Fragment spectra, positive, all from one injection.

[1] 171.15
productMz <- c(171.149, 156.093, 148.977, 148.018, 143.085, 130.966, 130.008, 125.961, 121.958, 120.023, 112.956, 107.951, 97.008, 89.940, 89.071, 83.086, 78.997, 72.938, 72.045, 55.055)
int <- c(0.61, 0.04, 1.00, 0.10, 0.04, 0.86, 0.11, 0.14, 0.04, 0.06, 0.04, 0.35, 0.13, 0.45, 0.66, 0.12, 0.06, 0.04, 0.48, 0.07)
By mass alone: 89.071 C3H9N2O+, 83.086 C6H11+, 72.045 C3H6NO+, 55.055 C4H7+. It comes off at 3.1 min.

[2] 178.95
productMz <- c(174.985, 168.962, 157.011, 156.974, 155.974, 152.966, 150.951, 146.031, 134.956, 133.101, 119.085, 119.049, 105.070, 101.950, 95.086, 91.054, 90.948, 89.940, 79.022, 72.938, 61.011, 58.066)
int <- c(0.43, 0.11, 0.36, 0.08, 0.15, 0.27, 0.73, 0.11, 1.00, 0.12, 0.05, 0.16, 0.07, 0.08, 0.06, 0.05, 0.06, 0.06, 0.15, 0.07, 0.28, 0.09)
Likely inorganic or metal-containing ion. Estimated probability 0.80. It comes off at 3.1 min.

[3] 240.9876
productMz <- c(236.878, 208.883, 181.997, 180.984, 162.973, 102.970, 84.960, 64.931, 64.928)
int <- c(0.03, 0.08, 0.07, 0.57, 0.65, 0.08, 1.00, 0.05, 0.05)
Likely inorganic or metal-containing ion. Estimated probability 0.80. It comes off at 3.0 min.

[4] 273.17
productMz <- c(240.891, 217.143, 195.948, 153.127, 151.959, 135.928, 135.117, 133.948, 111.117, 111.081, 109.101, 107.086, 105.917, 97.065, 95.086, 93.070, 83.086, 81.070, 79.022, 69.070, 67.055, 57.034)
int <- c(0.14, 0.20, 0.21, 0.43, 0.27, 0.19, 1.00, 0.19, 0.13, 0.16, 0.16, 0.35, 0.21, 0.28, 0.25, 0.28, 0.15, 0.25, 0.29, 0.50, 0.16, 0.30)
By mass alone: 135.117 C10H15+, 111.117 C8H15+, 111.081 C7H11O+, 109.101 C8H13+, 107.086 C8H11+, 97.065 C6H9O+, 95.086 C7H11+, 93.070 C7H9+, 83.086 C6H11+, 81.070 C6H9+, 69.070 C5H9+, 67.055 C5H7+, 57.034 C3H5O+. It comes off at 3.0 min.

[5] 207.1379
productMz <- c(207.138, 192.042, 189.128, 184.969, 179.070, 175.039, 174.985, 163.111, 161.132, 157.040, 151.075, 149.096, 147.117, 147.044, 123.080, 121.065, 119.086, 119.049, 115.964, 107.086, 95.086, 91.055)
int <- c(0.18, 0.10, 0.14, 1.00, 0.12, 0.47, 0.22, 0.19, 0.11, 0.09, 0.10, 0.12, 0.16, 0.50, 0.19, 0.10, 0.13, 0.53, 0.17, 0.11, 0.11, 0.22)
By mass alone: 161.132 C12H17+, 149.096 C10H13O+, 123.080 C8H11O+, 121.065 C8H9O+, 119.086 C9H11+, 107.086 C8H11+, 95.086 C7H11+, 91.055 C7H7+. Possible markers: 91.055 (benzyl or tropylium). It comes off at 3.1 min.

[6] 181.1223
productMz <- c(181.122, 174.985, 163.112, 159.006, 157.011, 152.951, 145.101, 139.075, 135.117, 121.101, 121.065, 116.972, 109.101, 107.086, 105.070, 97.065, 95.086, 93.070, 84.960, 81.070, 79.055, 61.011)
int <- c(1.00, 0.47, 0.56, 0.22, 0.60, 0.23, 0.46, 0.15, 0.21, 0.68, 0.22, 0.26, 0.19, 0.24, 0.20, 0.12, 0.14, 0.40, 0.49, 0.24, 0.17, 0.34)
By mass alone: 163.112 C11H15O+, 135.117 C10H15+, 121.065 C8H9O+, 109.101 C8H13+, 107.086 C8H11+, 105.070 C8H9+, 97.065 C6H9O+, 95.086 C7H11+, 93.070 C7H9+, 81.070 C6H9+, 79.055 C6H7+. It comes off at 3.1 min.

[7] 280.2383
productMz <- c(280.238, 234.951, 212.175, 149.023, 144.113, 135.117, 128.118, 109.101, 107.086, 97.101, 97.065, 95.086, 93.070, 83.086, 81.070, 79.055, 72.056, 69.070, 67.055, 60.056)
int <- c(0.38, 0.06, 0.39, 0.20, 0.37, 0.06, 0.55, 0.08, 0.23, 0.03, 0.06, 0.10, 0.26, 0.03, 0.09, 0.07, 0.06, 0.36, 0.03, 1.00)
By mass alone: 144.113 C6H14N3O+, 135.117 C10H15+, 128.118 C6H14N3+, 109.101 C8H13+, 107.086 C8H11+, 97.065 C6H9O+, 95.086 C7H11+, 93.070 C7H9+, 81.070 C6H9+, 79.055 C6H7+, 72.056 C2H6N3+, 69.070 C5H9+. It comes off at 3.0 min.

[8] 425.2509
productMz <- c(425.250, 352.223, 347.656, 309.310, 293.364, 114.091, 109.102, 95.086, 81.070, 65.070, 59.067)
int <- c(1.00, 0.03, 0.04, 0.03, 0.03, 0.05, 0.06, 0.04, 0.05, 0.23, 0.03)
By mass alone: 114.091 C6H12NO+, 109.102 C8H13+, 95.086 C7H11+, 81.070 C6H9+. It comes off at 3.2 min.

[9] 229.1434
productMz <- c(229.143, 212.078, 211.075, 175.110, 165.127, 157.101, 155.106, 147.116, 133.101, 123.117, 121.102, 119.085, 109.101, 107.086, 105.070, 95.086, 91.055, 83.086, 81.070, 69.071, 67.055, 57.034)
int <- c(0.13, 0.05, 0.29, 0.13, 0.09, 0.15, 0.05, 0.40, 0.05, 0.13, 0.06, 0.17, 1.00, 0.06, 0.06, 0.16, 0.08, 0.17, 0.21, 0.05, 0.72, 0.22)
By mass alone: 123.117 C9H15+, 109.101 C8H13+, 107.086 C8H11+, 95.086 C7H11+, 83.086 C6H11+, 81.070 C6H9+, 67.055 C5H7+, 57.034 C3H5O+. It comes off at 3.2 min.

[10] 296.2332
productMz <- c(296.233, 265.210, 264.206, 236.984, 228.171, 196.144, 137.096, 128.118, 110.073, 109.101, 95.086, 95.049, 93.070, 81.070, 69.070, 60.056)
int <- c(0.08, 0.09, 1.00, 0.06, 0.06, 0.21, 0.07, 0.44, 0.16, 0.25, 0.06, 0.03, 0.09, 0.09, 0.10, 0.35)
By mass alone: 128.118 C6H14N3+, 109.101 C8H13+, 95.086 C7H11+, 93.070 C7H9+, 81.070 C6H9+, 69.070 C5H9+. It comes off at 3.0 min.

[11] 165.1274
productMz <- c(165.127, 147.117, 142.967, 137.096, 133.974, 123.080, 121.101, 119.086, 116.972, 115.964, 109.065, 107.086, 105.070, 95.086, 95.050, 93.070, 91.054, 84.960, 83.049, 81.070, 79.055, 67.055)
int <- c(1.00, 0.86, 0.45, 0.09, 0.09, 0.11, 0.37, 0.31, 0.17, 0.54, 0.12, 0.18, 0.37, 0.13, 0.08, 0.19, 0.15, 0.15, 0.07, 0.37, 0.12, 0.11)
By mass alone: 147.117 C11H15+, 123.080 C8H11O+, 119.086 C9H11+, 109.065 C7H9O+, 107.086 C8H11+, 105.070 C8H9+, 95.086 C7H11+, 95.050 C6H7O+, 93.070 C7H9+, 91.054 C7H7+, 83.049 C5H7O+, 81.070 C6H9+, 79.055 C6H7+, 67.055 C5H7+. Possible markers: 91.054 (benzyl or tropylium). It comes off at 3.1 min.

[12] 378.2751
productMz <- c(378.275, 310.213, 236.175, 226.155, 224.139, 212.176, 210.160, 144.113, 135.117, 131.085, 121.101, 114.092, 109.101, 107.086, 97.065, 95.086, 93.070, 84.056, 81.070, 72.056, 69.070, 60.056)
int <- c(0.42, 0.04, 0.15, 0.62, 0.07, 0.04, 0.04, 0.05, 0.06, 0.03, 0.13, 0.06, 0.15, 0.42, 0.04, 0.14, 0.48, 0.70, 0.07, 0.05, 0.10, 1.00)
By mass alone: 135.117 C10H15+, 114.092 C6H12NO+, 109.101 C8H13+, 107.086 C8H11+, 95.086 C7H11+, 93.070 C7H9+, 84.056 C3H6N3+, 81.070 C6H9+, 72.056 C2H6N3+, 69.070 C5H9+. It comes off at 3.1 min.

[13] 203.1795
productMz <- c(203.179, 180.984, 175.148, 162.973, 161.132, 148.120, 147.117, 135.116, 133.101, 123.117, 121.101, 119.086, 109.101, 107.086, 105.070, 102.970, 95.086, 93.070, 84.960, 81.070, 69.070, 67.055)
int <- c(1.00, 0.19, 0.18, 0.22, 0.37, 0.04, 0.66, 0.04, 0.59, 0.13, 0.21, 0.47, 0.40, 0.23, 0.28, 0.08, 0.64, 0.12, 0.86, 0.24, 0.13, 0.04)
By mass alone: 161.132 C12H17+, 147.117 C11H15+, 133.101 C10H13+, 123.117 C9H15+, 119.086 C9H11+, 109.101 C8H13+, 107.086 C8H11+, 105.070 C8H9+, 95.086 C7H11+, 93.070 C7H9+, 81.070 C6H9+, 69.070 C5H9+. It comes off at 3.2 min.

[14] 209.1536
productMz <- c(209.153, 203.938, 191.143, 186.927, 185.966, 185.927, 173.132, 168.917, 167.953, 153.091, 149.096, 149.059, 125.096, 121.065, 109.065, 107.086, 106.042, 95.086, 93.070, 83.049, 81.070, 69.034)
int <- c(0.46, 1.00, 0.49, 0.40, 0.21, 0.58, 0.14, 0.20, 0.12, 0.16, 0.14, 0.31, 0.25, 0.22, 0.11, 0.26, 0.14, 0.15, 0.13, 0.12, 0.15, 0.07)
By mass alone: 149.096 C10H13O+, 125.096 C8H13O+, 121.065 C8H9O+, 109.065 C7H9O+, 107.086 C8H11+, 95.086 C7H11+, 93.070 C7H9+, 83.049 C5H7O+, 81.070 C6H9+, 69.034 C4H5O+. It comes off at 3.1 min.

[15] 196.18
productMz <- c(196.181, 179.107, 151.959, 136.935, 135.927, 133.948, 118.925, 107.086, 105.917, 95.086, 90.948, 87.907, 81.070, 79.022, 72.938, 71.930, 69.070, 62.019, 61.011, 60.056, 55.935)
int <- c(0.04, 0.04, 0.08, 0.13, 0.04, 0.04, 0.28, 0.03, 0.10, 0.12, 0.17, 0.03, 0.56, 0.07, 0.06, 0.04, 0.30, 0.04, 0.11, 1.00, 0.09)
By mass alone: 95.086 C7H11+, 81.070 C6H9+, 69.070 C5H9+. It comes off at 3.1 min.

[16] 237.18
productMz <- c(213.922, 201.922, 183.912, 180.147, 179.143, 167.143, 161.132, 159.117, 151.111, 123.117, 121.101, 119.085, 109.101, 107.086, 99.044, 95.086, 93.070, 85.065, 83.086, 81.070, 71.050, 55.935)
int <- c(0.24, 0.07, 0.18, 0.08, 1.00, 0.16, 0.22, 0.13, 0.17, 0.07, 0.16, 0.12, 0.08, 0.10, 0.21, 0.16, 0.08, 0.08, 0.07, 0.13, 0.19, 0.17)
Not annotated. It comes off at 3.0 min.

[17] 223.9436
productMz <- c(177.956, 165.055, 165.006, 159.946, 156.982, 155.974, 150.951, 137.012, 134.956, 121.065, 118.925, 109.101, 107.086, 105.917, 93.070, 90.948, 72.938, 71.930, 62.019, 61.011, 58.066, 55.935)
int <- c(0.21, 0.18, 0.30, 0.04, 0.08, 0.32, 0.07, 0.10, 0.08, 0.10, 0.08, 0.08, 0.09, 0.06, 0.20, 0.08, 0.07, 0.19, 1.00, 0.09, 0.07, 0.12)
No annotation. It comes off at 3.1 min.

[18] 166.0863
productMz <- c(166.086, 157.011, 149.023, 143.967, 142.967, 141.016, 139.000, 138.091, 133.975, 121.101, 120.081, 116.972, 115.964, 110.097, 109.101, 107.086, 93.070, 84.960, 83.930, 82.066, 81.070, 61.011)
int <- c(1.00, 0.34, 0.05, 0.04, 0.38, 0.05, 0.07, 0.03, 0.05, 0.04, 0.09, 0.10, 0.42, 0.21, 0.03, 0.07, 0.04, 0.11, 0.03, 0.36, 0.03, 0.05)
By mass alone: 120.081 C8H10N+, 110.097 C7H12N+, 107.086 C8H11+, 93.070 C7H9+, 82.066 C5H8N+, 81.070 C6H9+. Possible markers: 120.081 (phenylalanine immonium). It comes off at 3.0 min.

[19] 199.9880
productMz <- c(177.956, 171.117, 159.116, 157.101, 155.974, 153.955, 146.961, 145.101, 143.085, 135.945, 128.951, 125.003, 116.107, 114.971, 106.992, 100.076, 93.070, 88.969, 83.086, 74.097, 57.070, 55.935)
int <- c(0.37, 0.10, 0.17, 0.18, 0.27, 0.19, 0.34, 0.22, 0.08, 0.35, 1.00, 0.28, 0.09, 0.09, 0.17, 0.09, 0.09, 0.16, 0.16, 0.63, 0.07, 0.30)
Likely iron adduct ion: FeC5H8N2O3+. Estimated probability 0.96. It comes off at 3.0 min.

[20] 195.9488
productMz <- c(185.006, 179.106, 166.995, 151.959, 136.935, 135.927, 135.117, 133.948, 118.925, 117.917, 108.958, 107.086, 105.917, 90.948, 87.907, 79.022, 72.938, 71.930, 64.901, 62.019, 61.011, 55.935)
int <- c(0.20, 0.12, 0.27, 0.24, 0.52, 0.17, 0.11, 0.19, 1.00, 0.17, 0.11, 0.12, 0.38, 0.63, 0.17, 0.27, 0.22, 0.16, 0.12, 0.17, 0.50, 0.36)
Likely inorganic or metal-containing ion. Estimated probability 0.80. It comes off at 3.0 min.

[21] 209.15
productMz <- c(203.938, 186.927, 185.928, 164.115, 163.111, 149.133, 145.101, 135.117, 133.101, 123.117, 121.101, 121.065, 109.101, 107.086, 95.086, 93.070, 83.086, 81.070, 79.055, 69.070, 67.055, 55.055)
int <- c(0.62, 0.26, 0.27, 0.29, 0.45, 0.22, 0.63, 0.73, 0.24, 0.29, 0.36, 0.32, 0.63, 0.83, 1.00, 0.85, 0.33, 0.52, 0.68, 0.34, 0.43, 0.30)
By mass alone: 83.086 C6H11+, 69.070 C5H9+. It comes off at 3.0 min.

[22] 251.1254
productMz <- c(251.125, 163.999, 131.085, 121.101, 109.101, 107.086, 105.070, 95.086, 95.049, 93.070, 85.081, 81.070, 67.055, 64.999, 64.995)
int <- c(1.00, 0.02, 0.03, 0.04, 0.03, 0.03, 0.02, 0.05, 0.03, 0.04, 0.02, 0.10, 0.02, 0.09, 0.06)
By mass alone: 109.101 C8H13+, 107.086 C8H11+, 95.086 C7H11+, 95.049 C6H7O+, 93.070 C7H9+, 81.070 C6H9+, 67.055 C5H7+. It comes off at 3.2 min.

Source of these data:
Organism or sample type: Euphorbiaceae
Instrument: Q-Exactive Plus
Study design: Crude ethyl acetate extracts of many endemic New Caledonian Euphorbiaceae plant specimens were profiled by untargeted LC-MS/MS for biodiversity and natural product discovery. Each run is a different specimen extract.
Preparation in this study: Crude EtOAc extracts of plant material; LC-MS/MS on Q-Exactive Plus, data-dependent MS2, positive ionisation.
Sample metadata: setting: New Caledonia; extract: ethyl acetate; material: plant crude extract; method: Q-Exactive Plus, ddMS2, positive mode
Title: New Caledonian Euphorbiaceae part2
